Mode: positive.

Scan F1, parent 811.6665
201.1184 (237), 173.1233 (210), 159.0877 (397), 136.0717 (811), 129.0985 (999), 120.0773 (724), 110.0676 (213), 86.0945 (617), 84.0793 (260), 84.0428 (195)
No formula scored well. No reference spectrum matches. Retention time: 5.7 min.

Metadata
Organism: Rattus sp.
MS platform: maXis
Preparation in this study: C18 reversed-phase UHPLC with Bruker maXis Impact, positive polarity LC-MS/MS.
Sample metadata: extract: dilution 1X; material: pelvic floor muscle
Dataset: Rat Pelvic Floor Muscles Test Dataset Upload 2
Repository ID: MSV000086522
